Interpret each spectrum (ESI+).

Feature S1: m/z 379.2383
81.0700 4
95.0857 4
105.0329 100 C7H5O+
106.0363 8
122.0595 18 C7H8NO+
134.0581 7
137.1321 26 C10H17+
154.1590 13 C10H20N+
258.1842 14 C17H24NO+
379.2384 5 C24H31N2O2+ precursor
Result: [M+H]+ of C24H30N2O2; best candidate, uncertain: N-[(5-benzamido-1,3,3-trimethylcyclohexyl)methyl]benzamide, CC1(C)CC(NC(=O)c2ccccc2)CC(C)(CNC(=O)c2ccccc2)C1. Likely class: Benzene and substituted derivatives. (p = 0.65). tR 5.7 min.
Chance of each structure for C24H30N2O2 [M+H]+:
- N-[(5-benzamido-1,3,3-trimethylcyclohexyl)methyl]benzamide, CC1(C)CC(NC(=O)c2ccccc2)CC(C)(CNC(=O)c2ccccc2)C1, p=0.65
- N-[4-(2-benzamidopropan-2-yl)-1-methylcyclohexyl]benzamide, CC1(NC(=O)c2ccccc2)CCC(C(C)(C)NC(=O)c2ccccc2)CC1, p=0.04
- other, p=0.31

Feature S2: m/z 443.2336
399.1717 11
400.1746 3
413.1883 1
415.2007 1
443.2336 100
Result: Composition C28H31N2O3+; not identified further. tR 5.7 min.

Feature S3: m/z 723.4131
137.1320 27 C10H17+
154.1592 22 C10H20N+
258.1858 15 C17H24NO+
284.1649 15 C18H22NO2+
300.2081 12 C20H28O2+•
448.2257 26 C31H30NO2+
449.2132 19
466.2339 12 C26H32N3O5+
602.3606 26
723.4113 100 C43H55N4O6+ precursor
Result: C43H55N4O6+; most likely C43H54N4O6 as [M+H]+. No structure assigned. (p = 0.80). tR 6.0 min.

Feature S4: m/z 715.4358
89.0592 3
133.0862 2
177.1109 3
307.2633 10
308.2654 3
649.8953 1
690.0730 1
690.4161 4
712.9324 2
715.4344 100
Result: Low-mass fragments fit 133.0862 C6H13O3+, 89.0592 C4H9O2+. tR 6.5 min.

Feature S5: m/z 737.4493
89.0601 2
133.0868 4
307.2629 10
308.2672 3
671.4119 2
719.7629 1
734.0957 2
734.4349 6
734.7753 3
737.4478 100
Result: Low-mass fragments fit 89.0601 C4H9O2+. tR 6.5 min.

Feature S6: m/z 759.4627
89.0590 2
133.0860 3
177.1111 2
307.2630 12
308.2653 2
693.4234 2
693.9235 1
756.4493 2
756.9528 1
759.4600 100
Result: Low-mass fragments fit 133.0860 C6H13O3+. tR 6.5 min.

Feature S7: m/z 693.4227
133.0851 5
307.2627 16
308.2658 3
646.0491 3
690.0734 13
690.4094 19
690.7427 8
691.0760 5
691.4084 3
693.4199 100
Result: No annotation. tR 6.5 min.

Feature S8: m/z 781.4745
89.0592 2 C4H9O2+
133.0853 5 C6H13O3+
177.1118 2 C8H17O4+
307.2631 14 C20H35O2+
308.2653 3
715.4327 2
778.4605 2
778.8016 2
778.9651 2
781.4731 100 C42H69O13+ precursor
Result: Best ion formula, uncertain: C42H69O13+. This scan alone may not settle the call. (p = 0.73). tR 6.6 min.
Chance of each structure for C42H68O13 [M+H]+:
- Saikosaponin A, CC1OC(OC2CCC3(C)C(CCC4(C)C3C=CC35OCC6(CCC(C)(C)CC63)C(O)CC45C)C2(C)CO)C(O)C(OC2OC(CO)C(O)C(O)C2O)C1O, p=0.30
- other, p=0.70

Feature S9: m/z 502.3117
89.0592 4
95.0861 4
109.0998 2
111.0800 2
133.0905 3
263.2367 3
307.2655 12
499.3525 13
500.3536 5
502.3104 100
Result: Low-mass fragments fit 111.0800 C7H11O+, 89.0592 C4H9O2+. tR 6.8 min.

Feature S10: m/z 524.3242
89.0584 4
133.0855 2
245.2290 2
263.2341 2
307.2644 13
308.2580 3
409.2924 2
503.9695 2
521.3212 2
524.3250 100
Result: Low-mass fragments fit 133.0855 C6H13O3+. tR 6.8 min.

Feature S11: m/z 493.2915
105.0333 6 C7H5O+
120.9648 11
153.0867 5
171.0981 20 C7H16NaO3+
251.0654 100 C7H17NaO6P+
252.0743 6
363.1900 30 C15H33NaO6P+
364.1980 5
381.1646 14 C14H31NaO8P+
493.2902 18 C22H47NaO8P+ precursor
Result: C22H47NaO8P+; most likely C22H47O8P as [M+Na]+. No structure assigned. (p = 0.82). tR 7.0 min.

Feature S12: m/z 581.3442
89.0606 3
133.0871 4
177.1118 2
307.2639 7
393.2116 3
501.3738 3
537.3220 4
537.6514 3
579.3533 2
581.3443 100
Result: Best ion formula, uncertain: C33H50NaO7+. This scan alone may not settle the call. tR 7.5 min.

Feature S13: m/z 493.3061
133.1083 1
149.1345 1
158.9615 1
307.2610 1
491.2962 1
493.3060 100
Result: Best ion formula, uncertain: C30H41N2O4+. This scan alone may not settle the call. tR 7.9 min.

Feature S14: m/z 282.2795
69.0705 56 C5H9+
83.0850 100 C6H11+
93.0702 69 C7H9+
95.0856 80 C7H11+
97.1007 84 C7H13+
107.0858 56 C8H11+
109.1006 78 C8H13+
111.0797 71 C7H11O+
121.1005 61 C9H13+
135.1164 91 C10H15+
Result: A weak lead: FA 18:1 amide, C18H35NO, [M+H]+. (p = 0.51). tR 8.0 min.

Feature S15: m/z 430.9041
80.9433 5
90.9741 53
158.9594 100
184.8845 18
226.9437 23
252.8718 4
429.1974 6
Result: Likely inorganic or metal-containing ion. (p = 0.80). tR 9.4 min.

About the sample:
Source given for the study: Marine Sediment
Mass spectrometer: impact
Extract: 50% methanol
Material: marine reef sediment
Method: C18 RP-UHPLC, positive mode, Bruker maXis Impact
Project: SEED Sediment Samples Dec 2018
Keywords: Marine Sediment, Reef, Soil
